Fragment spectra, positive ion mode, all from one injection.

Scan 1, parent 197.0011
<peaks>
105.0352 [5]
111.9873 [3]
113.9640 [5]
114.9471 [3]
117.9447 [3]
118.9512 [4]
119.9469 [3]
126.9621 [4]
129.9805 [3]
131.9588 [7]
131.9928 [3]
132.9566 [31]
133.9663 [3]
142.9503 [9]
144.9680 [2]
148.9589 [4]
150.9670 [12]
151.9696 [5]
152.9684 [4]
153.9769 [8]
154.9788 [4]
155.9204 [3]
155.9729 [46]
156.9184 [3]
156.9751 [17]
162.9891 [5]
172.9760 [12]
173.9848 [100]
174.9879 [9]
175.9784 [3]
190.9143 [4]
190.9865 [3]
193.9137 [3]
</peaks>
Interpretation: Likely inorganic or metal-containing ion. Retention 14.9 min.

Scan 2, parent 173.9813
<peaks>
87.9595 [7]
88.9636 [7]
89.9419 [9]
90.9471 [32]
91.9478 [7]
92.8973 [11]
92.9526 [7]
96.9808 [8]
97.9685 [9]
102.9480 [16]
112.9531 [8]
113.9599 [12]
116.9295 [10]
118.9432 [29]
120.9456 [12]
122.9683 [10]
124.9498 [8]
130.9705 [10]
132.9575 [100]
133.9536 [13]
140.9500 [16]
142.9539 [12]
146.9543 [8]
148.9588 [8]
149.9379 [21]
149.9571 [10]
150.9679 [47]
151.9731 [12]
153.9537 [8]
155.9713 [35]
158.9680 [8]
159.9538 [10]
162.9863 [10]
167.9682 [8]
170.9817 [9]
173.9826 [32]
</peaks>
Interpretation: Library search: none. No confident formula. Neutral losses: H2O to 155.9713, C2H4O2 to 113.9599. Retention 15.0 min.

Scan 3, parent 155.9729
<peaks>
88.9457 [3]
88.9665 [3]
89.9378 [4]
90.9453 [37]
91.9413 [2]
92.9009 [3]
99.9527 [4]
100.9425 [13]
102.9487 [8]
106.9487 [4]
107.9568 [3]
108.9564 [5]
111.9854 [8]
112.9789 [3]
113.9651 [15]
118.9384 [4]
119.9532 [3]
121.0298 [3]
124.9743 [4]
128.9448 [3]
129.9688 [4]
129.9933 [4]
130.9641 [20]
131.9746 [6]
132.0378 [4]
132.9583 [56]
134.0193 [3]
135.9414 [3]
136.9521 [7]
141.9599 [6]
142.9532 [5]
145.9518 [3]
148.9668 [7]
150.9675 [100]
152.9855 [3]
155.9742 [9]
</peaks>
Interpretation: Likely inorganic or metal-containing ion. Retention 15.1 min.

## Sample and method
Species: Citrus medica
Mass spectrometer: maXis 4G
Preparation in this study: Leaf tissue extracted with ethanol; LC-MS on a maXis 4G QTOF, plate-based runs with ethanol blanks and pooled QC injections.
Run details: strain: Citron; extract: ethanol; material: leaf
Dataset: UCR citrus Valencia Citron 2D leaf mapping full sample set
